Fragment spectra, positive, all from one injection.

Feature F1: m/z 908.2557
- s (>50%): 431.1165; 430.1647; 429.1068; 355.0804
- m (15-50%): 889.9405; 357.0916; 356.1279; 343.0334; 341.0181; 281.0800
Likely siloxane background ion. A better scan would help confirm this. Confidence 0.93. tR 66.5 min.

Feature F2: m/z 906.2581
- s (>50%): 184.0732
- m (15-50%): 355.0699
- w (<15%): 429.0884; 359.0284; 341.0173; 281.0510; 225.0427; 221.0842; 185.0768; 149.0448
Likely siloxane background ion. Confidence 0.95. tR 66.4 min.

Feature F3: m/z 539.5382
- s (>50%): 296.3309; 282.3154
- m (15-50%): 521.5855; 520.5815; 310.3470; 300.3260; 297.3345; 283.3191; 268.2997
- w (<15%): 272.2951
Ion formula C35H71O3+; adduct and structure open. A better scan would help confirm this. tR 66.6 min.

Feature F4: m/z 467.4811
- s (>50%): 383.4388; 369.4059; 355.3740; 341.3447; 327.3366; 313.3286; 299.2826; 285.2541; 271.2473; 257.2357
Tentative composition C31H63O2+. A better scan would help confirm this. Some main peaks are unassigned, so the spectrum may be mixed. tR 66.6 min.

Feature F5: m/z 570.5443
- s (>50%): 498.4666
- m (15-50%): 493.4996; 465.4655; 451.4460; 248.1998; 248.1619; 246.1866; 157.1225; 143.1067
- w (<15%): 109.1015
Tentative composition C35H72NO4+. A better scan would help confirm this. tR 66.3 min.

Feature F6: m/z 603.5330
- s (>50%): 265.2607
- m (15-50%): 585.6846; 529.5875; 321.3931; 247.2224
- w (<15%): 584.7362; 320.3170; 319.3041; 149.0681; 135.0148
Tentative composition C39H71O4+. Some main peaks are unassigned, so the spectrum may be mixed. tR 66.9 min.

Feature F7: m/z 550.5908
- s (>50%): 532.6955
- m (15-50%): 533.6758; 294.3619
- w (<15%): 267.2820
Likely inorganic or metal-containing ion. Confidence 0.80. tR 66.7 min.

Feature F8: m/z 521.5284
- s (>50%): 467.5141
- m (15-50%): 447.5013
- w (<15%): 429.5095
Tentative composition C35H69O2+. This ion alone may not settle the call. tR 66.6 min.

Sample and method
Organism or sample type: Homo sapiens
Instrument: LTQ Orbitrap Velos
Preparation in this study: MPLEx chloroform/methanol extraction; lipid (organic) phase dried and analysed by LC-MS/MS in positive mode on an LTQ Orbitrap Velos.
Treatment: MERS-CoV delta16 mutant infection
Time: 18 hours
Material: Calu-3 2B4 cells
Method: lipidomics, positive mode
Project: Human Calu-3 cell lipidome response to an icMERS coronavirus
